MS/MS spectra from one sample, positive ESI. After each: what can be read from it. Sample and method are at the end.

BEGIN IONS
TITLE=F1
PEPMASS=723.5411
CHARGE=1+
86.102 11
146.983 6 C4H4O4P+
540.535 100 C34H70NO3+
664.539 65 C38H76NNaO4P+ (CHNO2 lost)
END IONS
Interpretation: Likely formula C39H77N2O6P ([M+Na]+, ion C39H77N2NaO6P+). This scan alone may not settle the call. Eluted at 22.7 min.

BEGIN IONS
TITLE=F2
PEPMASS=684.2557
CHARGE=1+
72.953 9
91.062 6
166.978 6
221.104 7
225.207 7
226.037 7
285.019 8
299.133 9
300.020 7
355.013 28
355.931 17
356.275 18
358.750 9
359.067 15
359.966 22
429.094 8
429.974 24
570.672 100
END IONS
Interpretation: Likely siloxane background ion. This scan alone may not settle the call. Eluted at 22.4 min.

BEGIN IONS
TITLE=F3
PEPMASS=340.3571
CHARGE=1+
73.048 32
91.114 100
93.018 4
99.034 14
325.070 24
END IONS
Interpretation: The ion is C22H46NO+. This scan alone may not settle the call. Much of the strong signal is not assigned to this ion. Eluted at 22.6 min.

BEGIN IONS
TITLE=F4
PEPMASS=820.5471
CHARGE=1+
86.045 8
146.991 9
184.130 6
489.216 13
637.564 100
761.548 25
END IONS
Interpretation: Tentative composition C44H80NNaO9P+. This scan alone may not settle the call. Eluted at 22.3 min.

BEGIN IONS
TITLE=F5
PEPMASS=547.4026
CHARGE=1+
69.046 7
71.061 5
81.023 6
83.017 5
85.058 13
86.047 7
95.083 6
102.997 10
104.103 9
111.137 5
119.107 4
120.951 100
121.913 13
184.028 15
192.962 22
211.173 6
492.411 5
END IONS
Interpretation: Tentative composition C30H59O6S+. This scan alone may not settle the call. Much of the strong signal is not assigned to this ion. Eluted at 22.7 min.

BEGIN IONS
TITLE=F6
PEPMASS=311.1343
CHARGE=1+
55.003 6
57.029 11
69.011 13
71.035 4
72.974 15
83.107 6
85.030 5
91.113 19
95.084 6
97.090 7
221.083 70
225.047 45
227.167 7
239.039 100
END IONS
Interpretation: Likely siloxane background ion. This scan alone may not settle the call. Eluted at 22.5 min.

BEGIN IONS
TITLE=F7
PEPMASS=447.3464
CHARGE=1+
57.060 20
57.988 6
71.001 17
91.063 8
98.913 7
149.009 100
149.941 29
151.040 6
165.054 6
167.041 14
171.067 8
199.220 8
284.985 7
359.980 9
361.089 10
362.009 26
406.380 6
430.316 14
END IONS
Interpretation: Tentative composition C28H47O4+. This scan alone may not settle the call. Much of the strong signal is not assigned to this ion. Eluted at 22.3 min.

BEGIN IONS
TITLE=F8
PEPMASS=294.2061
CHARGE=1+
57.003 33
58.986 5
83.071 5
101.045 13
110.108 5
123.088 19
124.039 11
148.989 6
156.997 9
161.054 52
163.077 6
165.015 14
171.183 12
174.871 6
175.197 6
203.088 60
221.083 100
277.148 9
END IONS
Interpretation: Tentative composition C17H28NO3+. Much of the strong signal is not assigned to this ion. Eluted at 22.3 min.

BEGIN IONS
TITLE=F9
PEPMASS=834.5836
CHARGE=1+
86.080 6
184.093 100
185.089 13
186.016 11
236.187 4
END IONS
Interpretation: Tentative composition C44H85NO11P+. This scan alone may not settle the call. Eluted at 22.5 min.

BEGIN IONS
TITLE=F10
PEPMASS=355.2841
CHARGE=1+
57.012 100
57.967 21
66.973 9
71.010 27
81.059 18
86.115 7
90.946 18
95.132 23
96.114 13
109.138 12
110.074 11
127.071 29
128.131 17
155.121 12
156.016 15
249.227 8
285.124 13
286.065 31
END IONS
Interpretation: Tentative composition C21H39O4+. This scan alone may not settle the call. Much of the strong signal is not assigned to this ion. Eluted at 22.4 min.

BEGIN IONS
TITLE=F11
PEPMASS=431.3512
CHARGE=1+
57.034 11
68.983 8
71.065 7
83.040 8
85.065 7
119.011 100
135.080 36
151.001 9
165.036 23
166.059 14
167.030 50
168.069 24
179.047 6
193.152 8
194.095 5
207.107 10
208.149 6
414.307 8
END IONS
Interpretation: Tentative composition C28H47O3+. This scan alone may not settle the call. Much of the strong signal is not assigned to this ion. Eluted at 22.3 min.

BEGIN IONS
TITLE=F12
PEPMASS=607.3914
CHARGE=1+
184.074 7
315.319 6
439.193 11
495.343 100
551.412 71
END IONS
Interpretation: Tentative composition C38H56O4P+. This scan alone may not settle the call. Eluted at 22.6 min.

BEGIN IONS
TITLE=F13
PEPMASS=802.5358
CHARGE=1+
146.978 23
184.070 37
311.295 5
597.561 12 C41H73O2+
619.527 100
743.518 26 C42H75NNaO6P+•
END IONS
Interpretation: Likely formula C44H78NO8P ([M+Na]+, ion C44H78NNaO8P+). Class: Glycerophospholipids. This scan alone may not settle the call. Eluted at 22.6 min.

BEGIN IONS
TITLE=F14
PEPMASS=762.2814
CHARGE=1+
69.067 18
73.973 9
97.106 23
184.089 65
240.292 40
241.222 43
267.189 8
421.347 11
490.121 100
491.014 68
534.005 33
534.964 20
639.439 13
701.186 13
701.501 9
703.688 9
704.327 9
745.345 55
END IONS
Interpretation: Tentative composition C33H48NO19+. Much of the strong signal is not assigned to this ion. Eluted at 22.3 min.

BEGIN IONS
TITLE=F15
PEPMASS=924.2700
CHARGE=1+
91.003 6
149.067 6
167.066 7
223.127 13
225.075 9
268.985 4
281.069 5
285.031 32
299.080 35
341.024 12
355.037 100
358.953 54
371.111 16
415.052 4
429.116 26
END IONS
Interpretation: Likely siloxane background ion. This scan alone may not settle the call. Eluted at 22.7 min.

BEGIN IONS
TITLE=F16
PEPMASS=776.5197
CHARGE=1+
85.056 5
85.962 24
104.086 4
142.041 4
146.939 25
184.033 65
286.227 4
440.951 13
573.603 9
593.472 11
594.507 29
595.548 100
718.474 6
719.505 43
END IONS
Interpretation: Tentative composition C42H76NNaO8P+. This scan alone may not settle the call. Eluted at 22.5 min.

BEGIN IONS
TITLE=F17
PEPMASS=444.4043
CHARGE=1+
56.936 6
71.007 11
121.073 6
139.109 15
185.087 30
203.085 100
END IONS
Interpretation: Tentative composition C26H54NO4+. Eluted at 22.7 min.

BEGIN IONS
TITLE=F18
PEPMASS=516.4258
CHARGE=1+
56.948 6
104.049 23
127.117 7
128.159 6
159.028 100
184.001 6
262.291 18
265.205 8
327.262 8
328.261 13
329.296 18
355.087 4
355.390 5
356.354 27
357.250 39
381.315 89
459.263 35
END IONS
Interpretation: Tentative composition C29H58NO6+. Eluted at 22.4 min.

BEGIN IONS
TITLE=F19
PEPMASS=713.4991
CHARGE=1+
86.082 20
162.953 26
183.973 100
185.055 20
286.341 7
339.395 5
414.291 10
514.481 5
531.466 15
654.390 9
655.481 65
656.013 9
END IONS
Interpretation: Tentative composition C37H75KN2O6P+. This scan alone may not settle the call. Eluted at 22.4 min.

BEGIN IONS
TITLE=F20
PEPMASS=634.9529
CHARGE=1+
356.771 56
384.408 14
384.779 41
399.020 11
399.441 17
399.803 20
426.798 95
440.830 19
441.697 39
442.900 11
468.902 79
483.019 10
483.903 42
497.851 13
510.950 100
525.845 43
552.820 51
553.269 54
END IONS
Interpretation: Likely inorganic or metal-containing ion. Eluted at 22.3 min.

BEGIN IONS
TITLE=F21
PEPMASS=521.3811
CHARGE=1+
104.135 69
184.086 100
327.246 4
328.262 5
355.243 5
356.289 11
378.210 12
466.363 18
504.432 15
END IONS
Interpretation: Likely formula C29H54O6 ([M+Na]+, ion C29H54NaO6+). Class: Glycerolipids. This scan alone may not settle the call. Eluted at 22.4 min.

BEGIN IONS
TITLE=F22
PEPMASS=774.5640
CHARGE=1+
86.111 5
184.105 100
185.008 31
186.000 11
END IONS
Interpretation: Tentative composition C42H81NO9P+. Much of the strong signal is not assigned to this ion. Eluted at 22.6 min.

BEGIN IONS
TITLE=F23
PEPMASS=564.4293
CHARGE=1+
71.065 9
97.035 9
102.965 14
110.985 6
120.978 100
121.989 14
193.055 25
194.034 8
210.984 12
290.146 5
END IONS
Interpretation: The ion is C30H62NO6S+. This scan alone may not settle the call. Eluted at 22.6 min.

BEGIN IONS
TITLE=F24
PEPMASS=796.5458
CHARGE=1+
146.963 5
184.049 100
614.568 6 C37H76NO5+
615.553 25 C37H75O6+
739.521 8 C40H77NaO8P+ (C2H3NO lost)
END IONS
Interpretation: Probably PC 34:2;O, C42H80NO9P, as [M+Na]+. This scan alone may not settle the call. Eluted at 22.6 min.

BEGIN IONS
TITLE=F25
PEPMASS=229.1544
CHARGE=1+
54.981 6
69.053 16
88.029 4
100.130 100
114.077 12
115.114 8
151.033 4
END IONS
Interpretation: Tentative composition C11H21N2O3+. This scan alone may not settle the call. Much of the strong signal is not assigned to this ion. Eluted at 22.6 min.

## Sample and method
Source: Homo sapiens
Acquired on: Orbitrap Eclipse
Study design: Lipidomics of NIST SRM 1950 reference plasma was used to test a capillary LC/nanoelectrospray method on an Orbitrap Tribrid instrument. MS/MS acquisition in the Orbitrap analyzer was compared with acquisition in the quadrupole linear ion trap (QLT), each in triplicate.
Method: MS/MS in quadrupole linear ion trap
Material: plasma (NIST SRM 1950 reference material)
Study: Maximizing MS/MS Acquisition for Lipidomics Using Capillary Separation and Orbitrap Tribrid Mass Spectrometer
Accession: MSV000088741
